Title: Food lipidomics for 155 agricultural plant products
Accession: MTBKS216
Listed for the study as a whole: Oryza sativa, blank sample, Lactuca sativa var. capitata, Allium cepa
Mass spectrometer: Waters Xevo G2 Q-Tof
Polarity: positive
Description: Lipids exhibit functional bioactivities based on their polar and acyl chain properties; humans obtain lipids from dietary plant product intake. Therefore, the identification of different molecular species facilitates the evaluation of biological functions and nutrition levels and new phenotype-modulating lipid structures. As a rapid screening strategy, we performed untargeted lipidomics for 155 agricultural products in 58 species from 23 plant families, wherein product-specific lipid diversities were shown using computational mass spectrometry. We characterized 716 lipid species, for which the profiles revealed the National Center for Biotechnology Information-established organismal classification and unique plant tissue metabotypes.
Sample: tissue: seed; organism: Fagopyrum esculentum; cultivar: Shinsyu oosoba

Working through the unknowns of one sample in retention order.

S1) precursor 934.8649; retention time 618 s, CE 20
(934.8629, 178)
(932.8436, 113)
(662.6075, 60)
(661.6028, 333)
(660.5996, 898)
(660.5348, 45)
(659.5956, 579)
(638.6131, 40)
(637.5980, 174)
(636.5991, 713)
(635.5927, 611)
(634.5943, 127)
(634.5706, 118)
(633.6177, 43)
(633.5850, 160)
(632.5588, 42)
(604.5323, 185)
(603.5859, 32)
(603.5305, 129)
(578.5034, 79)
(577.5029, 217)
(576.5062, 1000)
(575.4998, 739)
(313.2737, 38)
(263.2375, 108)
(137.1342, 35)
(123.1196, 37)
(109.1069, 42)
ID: Ion formula C59H114NO6+; adduct and structure open. The selected precursor is its M+2 isotope peak.

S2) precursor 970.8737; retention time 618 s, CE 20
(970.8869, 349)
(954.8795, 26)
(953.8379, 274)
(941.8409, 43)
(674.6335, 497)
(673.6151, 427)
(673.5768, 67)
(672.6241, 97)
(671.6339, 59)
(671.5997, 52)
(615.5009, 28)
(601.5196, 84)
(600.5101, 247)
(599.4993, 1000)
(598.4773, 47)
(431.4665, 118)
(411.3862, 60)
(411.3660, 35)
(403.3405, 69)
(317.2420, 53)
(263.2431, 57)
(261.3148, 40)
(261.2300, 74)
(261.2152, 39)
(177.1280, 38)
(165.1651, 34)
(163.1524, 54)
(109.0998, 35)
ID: Ion formula C62H116NO6+; adduct and structure open.

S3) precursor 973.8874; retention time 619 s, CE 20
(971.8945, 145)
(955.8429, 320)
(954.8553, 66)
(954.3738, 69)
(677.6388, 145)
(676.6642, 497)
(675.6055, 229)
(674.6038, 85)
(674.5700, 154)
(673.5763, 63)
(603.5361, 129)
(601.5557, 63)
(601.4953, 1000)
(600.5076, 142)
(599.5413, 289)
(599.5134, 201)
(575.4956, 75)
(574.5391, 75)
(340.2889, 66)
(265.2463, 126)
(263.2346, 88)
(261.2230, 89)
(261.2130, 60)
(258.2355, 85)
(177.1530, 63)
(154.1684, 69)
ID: Ion formula C61H117N2O6+; adduct and structure open. This ion alone may not settle the call.

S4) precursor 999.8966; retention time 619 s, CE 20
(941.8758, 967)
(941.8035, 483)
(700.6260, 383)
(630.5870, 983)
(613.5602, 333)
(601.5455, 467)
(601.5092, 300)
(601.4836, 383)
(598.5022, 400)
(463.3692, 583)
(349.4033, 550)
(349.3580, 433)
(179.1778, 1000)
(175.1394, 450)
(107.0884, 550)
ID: Ion formula C63H119N2O6+; adduct and structure open. This ion alone may not settle the call. Confidence 0.91.
Assigned peaks: m/z 349.3580 C23H45N2+ | m/z 463.3692 C31H47N2O+ | m/z 598.5022 C35H68NO6+ | m/z 601.4836 C38H65O5+ | m/z 601.5092 C38H67NO4+• | m/z 601.5455 C39H71NO3+• | m/z 700.6260 C45H82NO4+ | m/z 941.8758 C61H115NO5+•

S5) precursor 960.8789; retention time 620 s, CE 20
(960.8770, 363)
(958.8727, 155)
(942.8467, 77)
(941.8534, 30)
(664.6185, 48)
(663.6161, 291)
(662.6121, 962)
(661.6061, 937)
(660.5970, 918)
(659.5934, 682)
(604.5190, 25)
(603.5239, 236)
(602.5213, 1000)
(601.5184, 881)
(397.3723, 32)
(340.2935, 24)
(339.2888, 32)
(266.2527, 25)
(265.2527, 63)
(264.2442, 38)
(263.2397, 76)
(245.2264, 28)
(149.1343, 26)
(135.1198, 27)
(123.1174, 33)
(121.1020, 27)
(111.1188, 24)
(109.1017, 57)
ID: Ion formula C61H116NO6+; adduct and structure open. The selected precursor is its M+2 isotope peak.

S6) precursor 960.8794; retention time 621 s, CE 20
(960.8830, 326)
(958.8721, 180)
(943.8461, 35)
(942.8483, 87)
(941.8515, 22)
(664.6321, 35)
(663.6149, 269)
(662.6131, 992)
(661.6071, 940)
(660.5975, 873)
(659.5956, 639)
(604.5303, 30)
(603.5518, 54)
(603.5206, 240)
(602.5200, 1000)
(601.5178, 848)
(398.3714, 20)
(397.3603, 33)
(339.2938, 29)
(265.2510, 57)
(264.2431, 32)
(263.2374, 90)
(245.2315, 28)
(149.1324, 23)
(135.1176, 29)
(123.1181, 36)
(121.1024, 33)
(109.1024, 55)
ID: Ion formula C61H116NO6+; adduct and structure open. The selected precursor is its M+2 isotope peak.

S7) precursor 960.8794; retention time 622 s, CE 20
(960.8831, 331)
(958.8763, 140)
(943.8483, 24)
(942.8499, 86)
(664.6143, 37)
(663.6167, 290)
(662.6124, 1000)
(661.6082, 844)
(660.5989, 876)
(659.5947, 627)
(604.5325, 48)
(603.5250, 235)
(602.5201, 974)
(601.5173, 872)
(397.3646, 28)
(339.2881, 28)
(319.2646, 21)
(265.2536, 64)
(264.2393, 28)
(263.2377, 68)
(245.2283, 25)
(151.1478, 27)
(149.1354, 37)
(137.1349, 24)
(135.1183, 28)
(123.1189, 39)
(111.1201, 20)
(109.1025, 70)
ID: Ion formula C61H116NO6+; adduct and structure open. The selected precursor is its M+2 isotope peak.

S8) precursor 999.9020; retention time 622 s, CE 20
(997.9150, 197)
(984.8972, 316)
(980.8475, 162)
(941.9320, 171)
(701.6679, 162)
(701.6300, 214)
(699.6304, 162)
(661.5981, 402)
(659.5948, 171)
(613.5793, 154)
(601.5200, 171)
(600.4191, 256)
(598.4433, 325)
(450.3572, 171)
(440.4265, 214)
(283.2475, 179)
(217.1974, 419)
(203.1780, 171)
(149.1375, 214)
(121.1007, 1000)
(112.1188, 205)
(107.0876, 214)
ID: Ion formula C63H119N2O6+; adduct and structure open. This ion alone may not settle the call.

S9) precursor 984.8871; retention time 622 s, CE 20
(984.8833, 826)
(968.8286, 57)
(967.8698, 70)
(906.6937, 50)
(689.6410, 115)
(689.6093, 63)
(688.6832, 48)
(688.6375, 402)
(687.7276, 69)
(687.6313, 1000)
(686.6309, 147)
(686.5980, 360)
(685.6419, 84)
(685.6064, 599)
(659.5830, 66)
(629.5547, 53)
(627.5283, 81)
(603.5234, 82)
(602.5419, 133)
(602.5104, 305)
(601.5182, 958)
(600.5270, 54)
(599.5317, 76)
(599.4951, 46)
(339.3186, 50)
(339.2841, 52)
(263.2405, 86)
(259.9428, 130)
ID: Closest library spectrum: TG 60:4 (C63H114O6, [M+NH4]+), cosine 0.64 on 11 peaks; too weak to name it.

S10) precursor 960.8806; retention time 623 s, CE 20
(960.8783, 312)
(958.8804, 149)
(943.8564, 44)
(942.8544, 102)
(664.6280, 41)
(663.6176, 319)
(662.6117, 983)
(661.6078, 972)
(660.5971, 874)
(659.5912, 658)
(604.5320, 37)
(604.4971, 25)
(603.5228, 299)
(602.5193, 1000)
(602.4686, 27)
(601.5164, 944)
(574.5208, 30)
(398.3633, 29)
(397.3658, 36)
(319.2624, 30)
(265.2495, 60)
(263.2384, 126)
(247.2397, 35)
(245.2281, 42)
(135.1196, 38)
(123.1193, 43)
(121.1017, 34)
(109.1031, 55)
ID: Ion formula C61H116NO6+; adduct and structure open. The selected precursor is its M+2 isotope peak.

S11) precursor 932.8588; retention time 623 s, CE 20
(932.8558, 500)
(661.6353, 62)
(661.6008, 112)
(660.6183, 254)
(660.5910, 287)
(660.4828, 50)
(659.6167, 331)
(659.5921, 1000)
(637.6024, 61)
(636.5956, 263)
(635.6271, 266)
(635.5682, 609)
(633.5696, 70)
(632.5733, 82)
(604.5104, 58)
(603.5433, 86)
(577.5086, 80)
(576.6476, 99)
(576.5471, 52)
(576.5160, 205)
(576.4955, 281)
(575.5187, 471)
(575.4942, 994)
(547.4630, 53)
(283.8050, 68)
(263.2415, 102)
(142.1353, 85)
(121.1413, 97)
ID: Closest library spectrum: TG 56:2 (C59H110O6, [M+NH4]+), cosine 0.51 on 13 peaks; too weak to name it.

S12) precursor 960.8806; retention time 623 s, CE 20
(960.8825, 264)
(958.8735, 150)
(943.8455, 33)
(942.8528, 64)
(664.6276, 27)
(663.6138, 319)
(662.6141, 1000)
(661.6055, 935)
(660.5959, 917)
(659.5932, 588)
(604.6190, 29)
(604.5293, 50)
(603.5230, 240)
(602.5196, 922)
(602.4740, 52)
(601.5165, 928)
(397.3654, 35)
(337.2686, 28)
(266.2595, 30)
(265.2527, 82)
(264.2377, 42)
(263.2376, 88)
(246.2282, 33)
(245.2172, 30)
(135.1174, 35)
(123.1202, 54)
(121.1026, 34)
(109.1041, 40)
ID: Ion formula C61H116NO6+; adduct and structure open. The selected precursor is its M+2 isotope peak.

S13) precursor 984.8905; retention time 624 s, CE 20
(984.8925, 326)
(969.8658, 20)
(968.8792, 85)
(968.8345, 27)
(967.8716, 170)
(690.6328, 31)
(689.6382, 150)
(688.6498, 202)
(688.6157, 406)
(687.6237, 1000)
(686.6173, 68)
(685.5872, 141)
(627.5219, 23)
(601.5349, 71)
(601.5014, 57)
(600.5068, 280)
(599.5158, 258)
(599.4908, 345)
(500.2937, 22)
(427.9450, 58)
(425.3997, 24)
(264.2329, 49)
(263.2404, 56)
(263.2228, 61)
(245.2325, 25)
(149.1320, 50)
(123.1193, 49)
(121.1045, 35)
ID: Ion formula C63H118NO6+; adduct and structure open. A better scan would help confirm this.

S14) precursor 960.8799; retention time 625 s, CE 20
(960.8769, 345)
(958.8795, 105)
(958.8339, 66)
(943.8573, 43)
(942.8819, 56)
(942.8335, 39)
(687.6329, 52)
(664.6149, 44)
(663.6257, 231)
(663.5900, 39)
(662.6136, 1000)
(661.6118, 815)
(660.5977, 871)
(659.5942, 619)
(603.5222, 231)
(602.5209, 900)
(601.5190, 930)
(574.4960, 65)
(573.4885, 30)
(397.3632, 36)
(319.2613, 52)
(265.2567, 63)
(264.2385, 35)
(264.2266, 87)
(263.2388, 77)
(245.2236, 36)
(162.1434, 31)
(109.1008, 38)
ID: Ion formula C61H116NO6+; adduct and structure open. The selected precursor is its M+2 isotope peak.

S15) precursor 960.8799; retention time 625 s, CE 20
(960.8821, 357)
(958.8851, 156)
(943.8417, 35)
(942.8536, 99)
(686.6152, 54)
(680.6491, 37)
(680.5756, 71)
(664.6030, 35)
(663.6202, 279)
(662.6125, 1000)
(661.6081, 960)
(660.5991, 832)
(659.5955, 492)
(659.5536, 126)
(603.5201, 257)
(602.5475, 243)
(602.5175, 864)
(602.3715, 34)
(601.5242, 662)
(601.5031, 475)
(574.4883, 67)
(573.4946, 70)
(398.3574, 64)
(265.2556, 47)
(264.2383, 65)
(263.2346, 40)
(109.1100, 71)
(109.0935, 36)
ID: Ion formula C61H116NO6+; adduct and structure open. The selected precursor is its M+2 isotope peak. Confidence 0.96.

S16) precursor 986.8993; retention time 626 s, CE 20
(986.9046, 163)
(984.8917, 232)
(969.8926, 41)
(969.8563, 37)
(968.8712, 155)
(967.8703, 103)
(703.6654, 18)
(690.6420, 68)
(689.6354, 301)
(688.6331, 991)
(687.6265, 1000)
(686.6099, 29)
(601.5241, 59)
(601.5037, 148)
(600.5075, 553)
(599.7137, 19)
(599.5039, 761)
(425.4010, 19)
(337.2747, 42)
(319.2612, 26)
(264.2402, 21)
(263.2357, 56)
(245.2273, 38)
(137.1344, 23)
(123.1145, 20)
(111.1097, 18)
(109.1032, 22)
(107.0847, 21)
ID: Best ion formula, uncertain: C63H118NO6+.

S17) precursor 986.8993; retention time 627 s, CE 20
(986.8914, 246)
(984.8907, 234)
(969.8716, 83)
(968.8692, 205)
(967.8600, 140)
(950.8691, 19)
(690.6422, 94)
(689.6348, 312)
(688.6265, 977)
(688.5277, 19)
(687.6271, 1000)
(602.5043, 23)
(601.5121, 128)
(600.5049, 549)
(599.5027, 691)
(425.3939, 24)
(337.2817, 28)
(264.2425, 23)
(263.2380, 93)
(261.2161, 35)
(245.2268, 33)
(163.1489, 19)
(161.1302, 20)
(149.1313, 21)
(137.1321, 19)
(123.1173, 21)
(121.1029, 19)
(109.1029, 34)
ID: Ion formula C63H118NO6+; adduct and structure open. The selected precursor is its M+2 isotope peak. Confidence 0.93.

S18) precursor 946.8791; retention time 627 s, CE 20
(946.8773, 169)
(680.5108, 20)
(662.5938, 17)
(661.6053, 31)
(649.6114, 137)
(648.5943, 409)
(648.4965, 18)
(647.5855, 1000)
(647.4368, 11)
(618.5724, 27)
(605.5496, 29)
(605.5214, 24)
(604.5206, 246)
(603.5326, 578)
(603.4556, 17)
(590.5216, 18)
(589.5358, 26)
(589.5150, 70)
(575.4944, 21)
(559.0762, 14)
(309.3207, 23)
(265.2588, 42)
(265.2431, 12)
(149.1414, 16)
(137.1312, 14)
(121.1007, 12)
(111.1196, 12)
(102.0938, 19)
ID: Ion formula C60H116NO6+; adduct and structure open. Likely class: Glycerolipids. A better scan would help confirm this. Confidence 0.95.
Assigned peaks: m/z 603.5326 C39H71O4+ | m/z 647.5855 C41H77NO4+• | m/z 648.5943 C41H78NO4+ | m/z 649.6114 C42H81O4+ | m/z 946.8773 precursor

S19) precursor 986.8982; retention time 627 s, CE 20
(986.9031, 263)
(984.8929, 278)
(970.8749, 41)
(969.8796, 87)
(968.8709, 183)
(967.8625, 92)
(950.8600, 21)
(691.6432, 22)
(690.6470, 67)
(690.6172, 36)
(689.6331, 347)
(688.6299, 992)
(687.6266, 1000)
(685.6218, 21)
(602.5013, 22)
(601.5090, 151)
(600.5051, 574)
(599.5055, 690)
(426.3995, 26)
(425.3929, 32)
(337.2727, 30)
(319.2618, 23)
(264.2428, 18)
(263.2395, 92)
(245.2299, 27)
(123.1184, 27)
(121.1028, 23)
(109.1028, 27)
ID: Ion formula C63H118NO6+; adduct and structure open. The selected precursor is its M+2 isotope peak. Confidence 0.93.
